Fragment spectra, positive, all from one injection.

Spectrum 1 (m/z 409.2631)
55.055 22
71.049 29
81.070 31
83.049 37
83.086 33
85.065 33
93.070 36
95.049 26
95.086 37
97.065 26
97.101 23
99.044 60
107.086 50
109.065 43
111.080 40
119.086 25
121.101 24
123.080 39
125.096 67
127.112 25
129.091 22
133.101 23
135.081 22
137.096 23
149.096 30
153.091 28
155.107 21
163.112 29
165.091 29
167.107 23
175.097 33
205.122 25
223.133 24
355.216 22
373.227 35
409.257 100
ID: Best ion formula, uncertain: C19H38NO8+. What was isolated is the M+1 isotope of that ion. RT 3.9 min.

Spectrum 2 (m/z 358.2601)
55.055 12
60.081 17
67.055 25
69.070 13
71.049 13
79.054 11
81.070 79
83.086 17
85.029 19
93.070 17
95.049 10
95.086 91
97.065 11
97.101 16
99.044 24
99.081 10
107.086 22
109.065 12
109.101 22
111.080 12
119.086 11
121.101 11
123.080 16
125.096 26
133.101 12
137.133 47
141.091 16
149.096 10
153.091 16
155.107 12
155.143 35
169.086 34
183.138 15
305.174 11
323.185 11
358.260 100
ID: Best ion formula, uncertain: C19H36NO5+. RT 3.9 min.
Peak formulas, by exact mass: 55.055 C4H7+ | 60.081 C3H10N+ | 67.055 C5H7+ | 69.070 C5H9+ | 71.049 C4H7O+ | 79.054 C6H7+ | 81.070 C6H9+ | 83.086 C6H11+ | 85.029 C4H5O2+ | 93.070 C7H9+ | 95.049 C6H7O+ | 95.086 C7H11+ | 97.065 C6H9O+ | 97.101 C7H13+ | 99.044 C5H7O2+ | 99.081 C6H11O+ | 107.086 C8H11+ | 109.065 C7H9O+ | 109.101 C8H13+ | 111.080 C7H11O+ | 119.086 C9H11+ | 137.133 C10H17+ | 141.091 C8H13O2+ | 149.096 C10H13O+ | 153.091 C9H13O2+ | 155.107 C9H15O2+ | 155.143 C10H19O+ | 169.086 C9H13O3+ | 183.138 C11H19O2+ | 358.260 C19H36NO5+ precursor

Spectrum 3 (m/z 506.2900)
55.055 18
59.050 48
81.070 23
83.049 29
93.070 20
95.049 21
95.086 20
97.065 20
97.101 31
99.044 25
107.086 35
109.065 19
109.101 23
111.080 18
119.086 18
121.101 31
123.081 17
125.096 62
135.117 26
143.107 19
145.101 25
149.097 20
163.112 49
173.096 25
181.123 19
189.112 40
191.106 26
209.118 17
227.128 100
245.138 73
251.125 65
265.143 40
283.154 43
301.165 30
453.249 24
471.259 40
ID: Small ions: 149.097 C10H13O+, 145.101 C11H13+, 135.117 C10H15+, 119.086 C9H11+, 109.101 C8H13+, 107.086 C8H11+, 97.101 C7H13+, 97.065 C6H9O+, 95.086 C7H11+, 93.070 C7H9+, 83.049 C5H7O+, 81.070 C6H9+, 59.050 C3H7O+, 55.055 C4H7+. Formula: undetermined. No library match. RT 3.9 min.

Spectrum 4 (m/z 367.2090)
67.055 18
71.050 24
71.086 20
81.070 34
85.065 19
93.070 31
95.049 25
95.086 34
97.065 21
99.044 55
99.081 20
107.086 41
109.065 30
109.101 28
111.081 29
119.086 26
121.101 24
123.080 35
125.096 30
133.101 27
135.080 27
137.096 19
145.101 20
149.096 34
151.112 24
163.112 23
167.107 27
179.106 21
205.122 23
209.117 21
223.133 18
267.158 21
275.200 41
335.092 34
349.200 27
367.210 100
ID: C20H31O6+; most likely C20H30O6 as [M+H]+. No structure assigned. RT 3.9 min.
Peak formulas, by exact mass: 67.055 C5H7+ | 71.050 C4H7O+ | 71.086 C5H11+ | 81.070 C6H9+ | 85.065 C5H9O+ | 93.070 C7H9+ | 95.049 C6H7O+ | 95.086 C7H11+ | 97.065 C6H9O+ | 99.044 C5H7O2+ | 99.081 C6H11O+ | 107.086 C8H11+ | 109.065 C7H9O+ | 109.101 C8H13+ | 111.081 C7H11O+ | 119.086 C9H11+ | 137.096 C9H13O+ | 145.101 C11H13+ | 149.096 C10H13O+ | 151.112 C10H15O+ | 163.112 C11H15O+ | 167.107 C10H15O2+ | 179.106 C11H15O2+ | 205.122 C13H17O2+ | 209.117 C12H17O3+ | 223.133 C13H19O3+ | 275.200 C18H27O2+ | 349.200 C20H29O5+ | 367.210 C20H31O6+ precursor

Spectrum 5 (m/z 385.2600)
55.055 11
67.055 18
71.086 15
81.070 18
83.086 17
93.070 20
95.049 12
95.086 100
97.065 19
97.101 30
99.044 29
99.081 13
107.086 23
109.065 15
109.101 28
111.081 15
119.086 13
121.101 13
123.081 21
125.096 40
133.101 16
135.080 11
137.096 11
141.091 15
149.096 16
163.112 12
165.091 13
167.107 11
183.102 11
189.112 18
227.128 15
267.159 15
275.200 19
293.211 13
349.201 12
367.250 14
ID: Best ion formula, uncertain: C21H37O6+. RT 3.9 min.
Peak formulas, by exact mass: 55.055 C4H7+ | 67.055 C5H7+ | 71.086 C5H11+ | 81.070 C6H9+ | 83.086 C6H11+ | 93.070 C7H9+ | 95.049 C6H7O+ | 95.086 C7H11+ | 97.065 C6H9O+ | 97.101 C7H13+ | 99.044 C5H7O2+ | 99.081 C6H11O+ | 107.086 C8H11+ | 109.065 C7H9O+ | 109.101 C8H13+ | 111.081 C7H11O+ | 119.086 C9H11+ | 137.096 C9H13O+ | 141.091 C8H13O2+ | 149.096 C10H13O+ | 163.112 C11H15O+ | 165.091 C10H13O2+ | 167.107 C10H15O2+ | 183.102 C10H15O3+ | 189.112 C9H17O4+ | 227.128 C12H19O4+ | 267.159 C15H23O4+ | 275.200 C18H27O2+ | 293.211 C18H29O3+ | 367.250 C21H35O5+

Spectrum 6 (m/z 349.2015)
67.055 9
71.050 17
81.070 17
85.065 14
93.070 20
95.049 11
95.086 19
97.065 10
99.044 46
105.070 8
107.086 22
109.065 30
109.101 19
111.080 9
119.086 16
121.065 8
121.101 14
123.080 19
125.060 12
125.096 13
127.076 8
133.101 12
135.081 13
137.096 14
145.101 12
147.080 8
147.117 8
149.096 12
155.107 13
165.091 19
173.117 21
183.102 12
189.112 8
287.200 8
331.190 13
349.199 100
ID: Composition C20H29O5+; not identified further. A better scan would help confirm this. RT 3.9 min.
Peak formulas, by exact mass: 67.055 C5H7+ | 71.050 C4H7O+ | 81.070 C6H9+ | 85.065 C5H9O+ | 93.070 C7H9+ | 95.049 C6H7O+ | 95.086 C7H11+ | 97.065 C6H9O+ | 99.044 C5H7O2+ | 105.070 C8H9+ | 107.086 C8H11+ | 109.065 C7H9O+ | 109.101 C8H13+ | 111.080 C7H11O+ | 119.086 C9H11+ | 121.065 C8H9O+ | 125.060 C7H9O2+ | 127.076 C7H11O2+ | 137.096 C9H13O+ | 145.101 C11H13+ | 147.080 C10H11O+ | 147.117 C11H15+ | 149.096 C10H13O+ | 155.107 C9H15O2+ | 165.091 C10H13O2+ | 173.117 C9H17O3+ | 183.102 C10H15O3+ | 189.112 C9H17O4+ | 287.200 C19H27O2+ | 331.190 C20H27O4+ | 349.199 C20H29O5+ precursor

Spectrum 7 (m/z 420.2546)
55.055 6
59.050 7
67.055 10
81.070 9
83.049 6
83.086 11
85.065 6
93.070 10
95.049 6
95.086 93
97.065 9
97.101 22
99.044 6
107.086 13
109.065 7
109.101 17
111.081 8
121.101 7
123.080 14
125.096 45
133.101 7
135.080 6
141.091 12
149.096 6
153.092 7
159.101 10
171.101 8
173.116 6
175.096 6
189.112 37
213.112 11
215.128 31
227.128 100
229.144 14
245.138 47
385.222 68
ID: Ranked ion formulas (unconfirmed): C18H39NNaO8+ (score 0.82, explains 90%). The first would be C18H39NO8 as [M+Na]+. If C18H39NNaO8+: peaks explained: 229.144 C12H21O4+, 227.128 C12H19O4+, 215.128 C11H19O4+, 213.112 C11H17O4+, 189.112 C9H17O4+, 159.101 C8H15O3+, 153.092 C9H13O2+, 149.096 C10H13O+, 141.091 C8H13O2+, 111.081 C7H11O+, 109.101 C8H13+, 109.065 C7H9O+, 107.086 C8H11+, 99.044 C5H7O2+, 97.101 C7H13+, 97.065 C6H9O+, 95.086 C7H11+, 95.049 C6H7O+, 93.070 C7H9+, 85.065 C5H9O+, 83.086 C6H11+, 83.049 C5H7O+, 81.070 C6H9+, 67.055 C5H7+, 59.050 C3H7O+, 55.055 C4H7+. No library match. RT 3.9 min.

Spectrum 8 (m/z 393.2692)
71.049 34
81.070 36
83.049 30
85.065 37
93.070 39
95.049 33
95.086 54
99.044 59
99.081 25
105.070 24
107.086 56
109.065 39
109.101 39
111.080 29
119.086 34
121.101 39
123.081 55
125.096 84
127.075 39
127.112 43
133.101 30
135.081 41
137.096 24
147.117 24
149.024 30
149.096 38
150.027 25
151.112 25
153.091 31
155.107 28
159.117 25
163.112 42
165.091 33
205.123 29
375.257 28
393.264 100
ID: Small ions: 163.112 C11H15O+, 159.117 C12H15+, 155.107 C9H15O2+, 151.112 C10H15O+, 147.117 C11H15+, 137.096 C9H13O+, 119.086 C9H11+, 109.101 C8H13+, 109.065 C7H9O+, 107.086 C8H11+, 105.070 C8H9+, 95.086 C7H11+, 93.070 C7H9+, 85.065 C5H9O+, 83.049 C5H7O+, 81.070 C6H9+, 71.049 C4H7O+. Ranked ion formulas (unconfirmed): C17H37N4O6+ (score 0.48, explains 100%). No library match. RT 3.9 min.

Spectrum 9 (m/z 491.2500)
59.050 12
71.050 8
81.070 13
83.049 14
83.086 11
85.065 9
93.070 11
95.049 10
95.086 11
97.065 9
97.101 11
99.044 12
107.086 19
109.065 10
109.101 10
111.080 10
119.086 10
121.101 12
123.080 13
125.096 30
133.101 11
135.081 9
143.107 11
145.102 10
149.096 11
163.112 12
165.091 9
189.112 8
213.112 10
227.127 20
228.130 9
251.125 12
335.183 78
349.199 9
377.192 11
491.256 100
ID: Small ions: 163.112 C11H15O+, 145.102 C11H13+, 119.086 C9H11+, 109.101 C8H13+, 107.086 C8H11+, 97.101 C7H13+, 97.065 C6H9O+, 95.086 C7H11+, 95.049 C6H7O+, 93.070 C7H9+, 83.086 C6H11+, 83.049 C5H7O+, 81.070 C6H9+, 71.050 C4H7O+, 59.050 C3H7O+. Formula: undetermined. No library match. RT 3.9 min.

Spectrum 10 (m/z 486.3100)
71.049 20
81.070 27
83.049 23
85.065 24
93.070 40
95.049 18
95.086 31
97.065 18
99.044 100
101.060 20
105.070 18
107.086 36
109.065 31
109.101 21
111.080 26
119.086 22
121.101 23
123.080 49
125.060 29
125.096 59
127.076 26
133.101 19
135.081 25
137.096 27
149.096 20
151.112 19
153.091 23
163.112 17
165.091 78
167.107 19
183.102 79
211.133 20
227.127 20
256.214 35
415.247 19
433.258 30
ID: Small ions: 151.112 C10H15O+, 127.076 C7H11O2+, 125.060 C7H9O2+, 119.086 C9H11+, 109.101 C8H13+, 107.086 C8H11+, 105.070 C8H9+, 97.065 C6H9O+, 95.086 C7H11+, 93.070 C7H9+, 85.065 C5H9O+, 83.049 C5H7O+, 81.070 C6H9+, 71.049 C4H7O+. Formula: undetermined. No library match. RT 3.9 min.

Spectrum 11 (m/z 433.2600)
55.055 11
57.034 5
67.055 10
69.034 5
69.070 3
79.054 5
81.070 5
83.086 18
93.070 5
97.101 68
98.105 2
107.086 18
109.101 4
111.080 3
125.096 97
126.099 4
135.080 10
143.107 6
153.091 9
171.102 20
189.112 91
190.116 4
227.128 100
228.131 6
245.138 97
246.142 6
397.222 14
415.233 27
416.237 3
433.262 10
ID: Small ions: 107.086 C8H11+, 97.101 C7H13+, 93.070 C7H9+, 83.086 C6H11+, 81.070 C6H9+, 79.054 C6H7+, 67.055 C5H7+, 55.055 C4H7+. Ranked ion formulas (unconfirmed): C25H37O6+ (score 0.30, explains 86%). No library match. RT 3.9 min.

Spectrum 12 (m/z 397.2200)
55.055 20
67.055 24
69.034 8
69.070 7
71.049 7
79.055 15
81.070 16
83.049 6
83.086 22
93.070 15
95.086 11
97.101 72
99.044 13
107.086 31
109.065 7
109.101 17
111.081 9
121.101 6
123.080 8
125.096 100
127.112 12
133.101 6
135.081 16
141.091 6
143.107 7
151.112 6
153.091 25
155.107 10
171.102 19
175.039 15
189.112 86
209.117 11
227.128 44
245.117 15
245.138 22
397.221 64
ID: Best ion formula, uncertain: C19H34NaO7+. This ion alone may not settle the call. RT 3.9 min.
Peak formulas, by exact mass: 55.055 C4H7+ | 67.055 C5H7+ | 69.034 C4H5O+ | 69.070 C5H9+ | 71.049 C4H7O+ | 79.055 C6H7+ | 81.070 C6H9+ | 83.049 C5H7O+ | 83.086 C6H11+ | 93.070 C7H9+ | 95.086 C7H11+ | 97.101 C7H13+ | 99.044 C5H7O2+ | 107.086 C8H11+ | 109.065 C7H9O+ | 109.101 C8H13+ | 111.081 C7H11O+ | 127.112 C8H15O+ | 141.091 C8H13O2+ | 143.107 C8H15O2+ | 151.112 C10H15O+ | 153.091 C9H13O2+ | 155.107 C9H15O2+ | 171.102 C9H15O3+ | 175.039 C10H7O3+ | 189.112 C9H17O4+ | 209.117 C12H17O3+ | 227.128 C12H19O4+ | 245.138 C12H21O5+ | 397.221 C19H34NaO7+ precursor

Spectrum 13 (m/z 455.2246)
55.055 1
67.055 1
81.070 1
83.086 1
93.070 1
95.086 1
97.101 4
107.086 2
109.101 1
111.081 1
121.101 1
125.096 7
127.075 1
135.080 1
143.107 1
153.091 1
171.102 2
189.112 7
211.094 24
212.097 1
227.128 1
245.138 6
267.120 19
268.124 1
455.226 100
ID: Best ion formula, uncertain: C21H36NaO9+. RT 3.9 min.
Peak formulas, by exact mass: 83.086 C6H11+ | 97.101 C7H13+ | 107.086 C8H11+ | 153.091 C9H13O2+ | 171.102 C9H15O3+ | 189.112 C9H17O4+ | 211.094 C9H16NaO4+ | 245.138 C12H21O5+ | 267.120 C12H20NaO5+ | 455.226 C21H36NaO9+ precursor

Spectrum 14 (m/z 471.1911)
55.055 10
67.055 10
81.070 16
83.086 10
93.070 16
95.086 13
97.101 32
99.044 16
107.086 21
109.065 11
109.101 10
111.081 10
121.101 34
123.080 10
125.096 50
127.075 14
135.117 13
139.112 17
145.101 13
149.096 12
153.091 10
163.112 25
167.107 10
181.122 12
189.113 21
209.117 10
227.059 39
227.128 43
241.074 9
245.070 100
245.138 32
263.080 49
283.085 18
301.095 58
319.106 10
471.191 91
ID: Small ions: 145.101 C11H13+, 135.117 C10H15+, 109.101 C8H13+, 107.086 C8H11+, 97.101 C7H13+, 95.086 C7H11+, 93.070 C7H9+, 83.086 C6H11+, 81.070 C6H9+, 67.055 C5H7+, 55.055 C4H7+. Ranked ion formulas (unconfirmed): C28H27N2O5+ (score 0.17, explains 100%). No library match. RT 3.9 min.

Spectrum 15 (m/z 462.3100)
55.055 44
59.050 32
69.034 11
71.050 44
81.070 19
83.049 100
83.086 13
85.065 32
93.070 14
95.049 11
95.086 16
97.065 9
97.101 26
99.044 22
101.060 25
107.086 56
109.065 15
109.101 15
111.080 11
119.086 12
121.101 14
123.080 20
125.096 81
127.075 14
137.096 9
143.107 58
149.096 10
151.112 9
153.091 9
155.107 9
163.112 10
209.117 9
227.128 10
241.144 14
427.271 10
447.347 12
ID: Small ions: 151.112 C10H15O+, 137.096 C9H13O+, 119.086 C9H11+, 109.101 C8H13+, 109.065 C7H9O+, 107.086 C8H11+, 97.101 C7H13+, 95.086 C7H11+, 93.070 C7H9+, 85.065 C5H9O+, 83.086 C6H11+, 83.049 C5H7O+, 81.070 C6H9+, 71.050 C4H7O+, 69.034 C4H5O+, 59.050 C3H7O+, 55.055 C4H7+. Formula: undetermined. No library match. RT 4.0 min.

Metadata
Source: Homo sapiens
MS platform: Q Exactive
This injection: material: vagina; extract: ethanol-water (9:1); clinical group: healthy; method: C18 positive ESI, Q Exactive
Project: Amerindians UrbanizationGradient
Keywords: feces, urine, skin, urban
